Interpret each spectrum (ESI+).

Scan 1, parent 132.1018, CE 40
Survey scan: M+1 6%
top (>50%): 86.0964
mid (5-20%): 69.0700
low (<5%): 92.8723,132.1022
C6H14NO2+; most likely C6H13NO2 as [M+H]+. No structure assigned. (p = 0.83). It comes off at 4.8 min.
Structure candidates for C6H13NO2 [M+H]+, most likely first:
  Leucine, CC(C)CC(N)C(=O)O: 0.15
  Isoleucine, CCC(C)C(N)C(=O)O: 0.11
  Norleucine, CCCCC(N)C(=O)O: 0.04
  other: 0.70
Peak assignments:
  69.0700: C5H9+ loss of CH5NO2
  86.0964: C5H12N+ loss of CH2O2
  132.1022: precursor

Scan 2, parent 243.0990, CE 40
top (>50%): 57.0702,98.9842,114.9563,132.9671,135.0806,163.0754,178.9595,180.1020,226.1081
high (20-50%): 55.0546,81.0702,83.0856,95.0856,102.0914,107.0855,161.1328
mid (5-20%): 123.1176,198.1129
Tentative composition C8H20O6P+. A better scan would help confirm this. Some main peaks are unassigned, so the spectrum may be mixed. The spectrum may be mixed. It comes off at 4.9 min.

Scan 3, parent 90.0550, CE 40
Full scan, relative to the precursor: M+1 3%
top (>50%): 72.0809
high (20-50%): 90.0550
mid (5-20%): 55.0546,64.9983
The ion is C3H8NO2+. Some main peaks are unassigned, so the spectrum may be mixed. It comes off at 4.9 min.

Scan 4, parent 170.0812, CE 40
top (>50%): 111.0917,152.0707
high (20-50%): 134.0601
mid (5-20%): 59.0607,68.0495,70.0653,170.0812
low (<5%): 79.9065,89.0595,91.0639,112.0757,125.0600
The ion is C8H12NO3+. Likely class: Pyridines and derivatives. (p = 1.00) The spectrum may be mixed. It comes off at 4.9 min.
Peak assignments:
  68.0495: C4H6N+ loss of C4H6O3
  70.0653: C4H8N+ loss of C4H4O3
  112.0757: C6H10NO+ loss of C2H2O2
  134.0601: C8H8NO+ loss of 2 H2O
  152.0707: C8H10NO2+ loss of H2O
  170.0812: precursor

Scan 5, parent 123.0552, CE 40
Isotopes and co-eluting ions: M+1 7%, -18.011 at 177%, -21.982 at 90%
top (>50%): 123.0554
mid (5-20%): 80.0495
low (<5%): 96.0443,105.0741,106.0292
[M+H]+ of C6H6N2O; probably Nicotinamide, NC(=O)c1cccnc1 or a near isomer. (p = 0.70). It comes off at 4.9 min.
Structure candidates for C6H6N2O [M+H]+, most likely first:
  Nicotinamide, NC(=O)c1cccnc1: 0.43
  other: 0.57
Peak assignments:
  80.0495: C5H6N+ loss of HNCO
  96.0443: C5H6NO+ loss of HCN
  106.0292: C6H4NO+ loss of NH3
  123.0554: precursor

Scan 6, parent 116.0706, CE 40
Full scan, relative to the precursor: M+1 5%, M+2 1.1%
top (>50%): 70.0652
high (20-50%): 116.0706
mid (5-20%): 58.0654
[M+H]+ of C5H9NO2; probably Proline, O=C(O)C1CCCN1 or a near isomer. Likely class: Carboxylic acids and derivatives. (p = 0.84). It comes off at 4.9 min.
Structure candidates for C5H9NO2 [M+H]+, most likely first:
  Proline, O=C(O)C1CCCN1: 0.49
  other: 0.51
Peak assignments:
  58.0654: C3H8N+ loss of C2H2O2
  70.0652: C4H8N+ loss of CH2O2
  116.0706: precursor

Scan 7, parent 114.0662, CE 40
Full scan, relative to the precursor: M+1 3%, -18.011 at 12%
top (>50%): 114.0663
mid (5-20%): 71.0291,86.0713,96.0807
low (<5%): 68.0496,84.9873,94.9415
C4H8N3O+; most likely C4H7N3O as [M+H]+. No structure assigned. It comes off at 4.9 min.

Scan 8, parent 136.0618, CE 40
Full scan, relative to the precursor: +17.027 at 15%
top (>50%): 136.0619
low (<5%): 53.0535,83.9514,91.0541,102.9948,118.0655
Tentative composition C5H6N5+. May be an in-source fragment. It comes off at 5.0 min.

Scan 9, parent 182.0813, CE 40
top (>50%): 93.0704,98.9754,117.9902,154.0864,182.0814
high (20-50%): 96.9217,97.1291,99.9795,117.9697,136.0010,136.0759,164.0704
The ion is C9H12NO3+. A better scan would help confirm this. The spectrum may be mixed. It comes off at 5.0 min.

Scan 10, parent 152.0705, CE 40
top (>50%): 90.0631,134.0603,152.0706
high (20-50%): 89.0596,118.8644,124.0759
The ion is C8H10NO2+. (p = 1.00) The spectrum may be mixed. It comes off at 5.0 min.
Structure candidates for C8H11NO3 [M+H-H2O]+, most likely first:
  pyridoxine, Cc1ncc(CO)c(CO)c1O: 0.30
  other: 0.70
Peak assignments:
  124.0759: C7H10NO+ loss of CO
  134.0603: C8H8NO+ loss of H2O
  152.0706: precursor

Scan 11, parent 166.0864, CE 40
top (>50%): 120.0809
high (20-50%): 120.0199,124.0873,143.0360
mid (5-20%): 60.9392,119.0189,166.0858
C9H12NO2+; most likely C9H11NO2 as [M+H]+. No structure assigned. A better scan would help confirm this. (p = 0.79) The spectrum may be mixed. It comes off at 5.0 min.
Structure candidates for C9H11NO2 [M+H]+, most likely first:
  Phenylalanine, NC(Cc1ccccc1)C(=O)O: 0.27
  other: 0.73
Peak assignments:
  120.0199: C7H4O2+•
  120.0809: C8H10N+ loss of CH2O2
  166.0858: precursor

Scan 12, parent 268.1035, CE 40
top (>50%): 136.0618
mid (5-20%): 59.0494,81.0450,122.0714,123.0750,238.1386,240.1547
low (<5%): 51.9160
Tentatively Adenosine, Nc1ncnc2c1ncn2C1OC(CO)C(O)C1O or a related isomer (C10H13N5O4, [M+H]+). (p = 0.54) The spectrum may be mixed. It comes off at 5.0 min.
Structure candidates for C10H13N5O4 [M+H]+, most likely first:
  Adenosine, Nc1ncnc2c1ncn2C1OC(CO)C(O)C1O: 0.31
  other: 0.69
Peak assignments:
  59.0494: C3H7O+
  81.0450: C4H5N2+ loss of C6H9N3O4
  122.0714: C6H8N3+ loss of C4H6N2O4
  136.0618: C5H6N5+ loss of C5H8O4

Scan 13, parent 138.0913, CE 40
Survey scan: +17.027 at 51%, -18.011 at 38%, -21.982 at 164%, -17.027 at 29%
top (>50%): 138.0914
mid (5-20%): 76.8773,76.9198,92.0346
Tentative composition C8H12NO+. It comes off at 5.0 min.

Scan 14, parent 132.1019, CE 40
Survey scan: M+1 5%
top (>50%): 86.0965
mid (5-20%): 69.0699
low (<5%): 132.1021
Tentatively Isoleucine, CCC(C)C(N)C(=O)O or a related isomer (C6H13NO2, [M+H]+). Likely class: Carboxylic acids and derivatives. (p = 0.53). It comes off at 5.0 min.
Structure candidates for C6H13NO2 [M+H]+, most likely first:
  Isoleucine, CCC(C)C(N)C(=O)O: 0.32
  Leucine, CC(C)CC(N)C(=O)O: 0.09
  Norleucine, CCCCC(N)C(=O)O: 0.03
  other: 0.56
Peak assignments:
  69.0699: C5H9+ loss of CH5NO2
  86.0965: C5H12N+ loss of CH2O2
  132.1021: precursor

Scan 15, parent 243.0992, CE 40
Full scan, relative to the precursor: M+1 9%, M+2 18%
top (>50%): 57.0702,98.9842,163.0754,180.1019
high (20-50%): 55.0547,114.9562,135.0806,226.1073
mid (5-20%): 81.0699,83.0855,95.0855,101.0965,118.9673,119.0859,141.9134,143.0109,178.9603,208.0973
C8H20O6P+; most likely C8H19O6P as [M+H]+. No structure assigned. It comes off at 5.1 min.

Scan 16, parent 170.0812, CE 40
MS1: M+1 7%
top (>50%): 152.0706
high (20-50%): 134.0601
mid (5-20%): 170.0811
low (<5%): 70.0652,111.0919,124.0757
[M+H]+ of C8H11NO3; probably pyridoxine, Cc1ncc(CO)c(CO)c1O or a near isomer. (p = 0.85). It comes off at 5.1 min.
Structure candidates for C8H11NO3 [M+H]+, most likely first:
  pyridoxine, Cc1ncc(CO)c(CO)c1O: 0.46
  other: 0.54
Peak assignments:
  134.0601: C8H8NO+ loss of 2 H2O
  152.0706: C8H10NO2+ loss of H2O
  170.0811: precursor

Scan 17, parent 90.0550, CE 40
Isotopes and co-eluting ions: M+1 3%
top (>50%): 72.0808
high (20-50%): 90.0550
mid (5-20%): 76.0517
The ion is C3H8NO2+. A better scan would help confirm this. Some main peaks are unassigned, so the spectrum may be mixed. It comes off at 5.1 min.

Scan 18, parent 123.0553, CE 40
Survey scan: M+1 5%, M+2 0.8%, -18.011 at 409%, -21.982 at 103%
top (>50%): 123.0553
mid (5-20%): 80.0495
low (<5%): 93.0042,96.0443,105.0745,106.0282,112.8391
Tentatively Nicotinamide, NC(=O)c1cccnc1 or a related isomer (C6H6N2O, [M+H]+). Likely class: Pyridines and derivatives. (p = 0.70). It comes off at 5.1 min.
Structure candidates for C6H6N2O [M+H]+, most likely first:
  Nicotinamide, NC(=O)c1cccnc1: 0.43
  other: 0.57
Peak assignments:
  80.0495: C5H6N+ loss of HNCO
  96.0443: C5H6NO+ loss of HCN
  106.0282: C6H4NO+ loss of NH3
  123.0553: precursor

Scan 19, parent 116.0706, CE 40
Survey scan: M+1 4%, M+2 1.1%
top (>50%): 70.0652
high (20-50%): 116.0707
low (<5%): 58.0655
[M+H]+ of C5H9NO2; probably Proline, O=C(O)C1CCCN1 or a near isomer. Likely class: Carboxylic acids and derivatives. (p = 0.84). It comes off at 5.1 min.
Structure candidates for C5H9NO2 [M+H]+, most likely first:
  Proline, O=C(O)C1CCCN1: 0.49
  other: 0.51
Peak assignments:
  58.0655: C3H8N+ loss of C2H2O2
  70.0652: C4H8N+ loss of CH2O2
  116.0707: precursor

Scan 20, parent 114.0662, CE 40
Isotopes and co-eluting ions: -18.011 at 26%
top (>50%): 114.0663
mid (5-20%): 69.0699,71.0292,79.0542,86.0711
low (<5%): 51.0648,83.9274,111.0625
C4H8N3O+; most likely C4H7N3O as [M+H]+. No structure assigned. It comes off at 5.1 min.

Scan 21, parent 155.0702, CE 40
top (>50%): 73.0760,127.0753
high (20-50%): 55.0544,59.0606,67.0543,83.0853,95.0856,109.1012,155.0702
Tentative composition C8H11O3+. (p = 0.81) The spectrum may be mixed. It comes off at 5.2 min.
Peak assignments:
  55.0544: C4H7+ loss of C4H4O3
  67.0543: C5H7+ loss of C3H4O3
  83.0853: C6H11+ loss of C2O3
  127.0753: C7H11O2+ loss of CO
  155.0702: precursor

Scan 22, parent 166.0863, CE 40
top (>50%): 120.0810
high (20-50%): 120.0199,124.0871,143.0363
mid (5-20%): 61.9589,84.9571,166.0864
C9H12NO2+; most likely C9H11NO2 as [M+H]+. No structure assigned. A better scan would help confirm this. (p = 0.89) The spectrum may be mixed. It comes off at 5.2 min.
Structure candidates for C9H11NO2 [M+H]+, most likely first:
  Phenylalanine, NC(Cc1ccccc1)C(=O)O: 0.31
  other: 0.69
Peak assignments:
  120.0199: C7H4O2+•
  120.0810: C8H10N+ loss of CH2O2
  166.0864: precursor

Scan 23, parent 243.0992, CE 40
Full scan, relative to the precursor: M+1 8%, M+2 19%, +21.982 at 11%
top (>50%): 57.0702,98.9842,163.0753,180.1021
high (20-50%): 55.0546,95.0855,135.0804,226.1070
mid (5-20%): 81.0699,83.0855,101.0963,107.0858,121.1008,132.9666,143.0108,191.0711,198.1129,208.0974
C8H20O6P+; most likely C8H19O6P as [M+H]+. No structure assigned. Likely class: Organic phosphoric acids and derivatives. (p = 0.83). It comes off at 5.2 min.
Structure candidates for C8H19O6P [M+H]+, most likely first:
  2-butoxyethyl 2-hydroxyethyl hydrogen phosphate, CCCCOCCOP(=O)(O)OCCO: 0.28
  2-(2-butoxyethoxy)ethyl dihydrogen phosphate, CCCCOCCOCCOP(=O)(O)O: 0.27
  other: 0.45
Peak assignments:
  55.0546: C4H7+ loss of C4H13O6P
  57.0702: C4H9+ loss of C4H11O6P
  81.0699: C6H9+ loss of C2H11O6P
  83.0855: C6H11+ loss of C2H9O6P
  95.0855: C7H11+ loss of CH9O6P
  98.9842: H4O4P+ loss of C8H16O2
  101.0963: C6H13O+ loss of C2H7O5P
  107.0858: C8H11+ loss of H9O6P
  143.0108: C2H8O5P+ loss of C6H12O

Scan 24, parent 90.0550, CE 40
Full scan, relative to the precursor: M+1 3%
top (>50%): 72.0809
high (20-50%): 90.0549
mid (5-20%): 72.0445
The ion is C3H8NO2+. It comes off at 5.3 min.

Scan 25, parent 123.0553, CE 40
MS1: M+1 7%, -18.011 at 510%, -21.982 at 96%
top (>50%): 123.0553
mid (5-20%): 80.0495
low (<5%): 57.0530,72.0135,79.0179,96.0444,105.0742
Tentatively Nicotinamide, NC(=O)c1cccnc1 or a related isomer (C6H6N2O, [M+H]+). Likely class: Pyridines and derivatives. (p = 0.53). It comes off at 5.3 min.
Structure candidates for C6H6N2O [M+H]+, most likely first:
  Nicotinamide, NC(=O)c1cccnc1: 0.45
  Isonicotinamide, NC(=O)c1ccncc1: 0.03
  other: 0.52
Peak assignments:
  79.0179: C5H3O+ loss of CH4N2
  80.0495: C5H6N+ loss of HNCO
  96.0444: C5H6NO+ loss of HCN
  123.0553: precursor

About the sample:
Organism: Mus musculus
Acquired on: Thermo Q Exactive Plus Orbitrap
Material: bone marrow-derived macrophages
Treatment: untreated
Genotype: wild type
This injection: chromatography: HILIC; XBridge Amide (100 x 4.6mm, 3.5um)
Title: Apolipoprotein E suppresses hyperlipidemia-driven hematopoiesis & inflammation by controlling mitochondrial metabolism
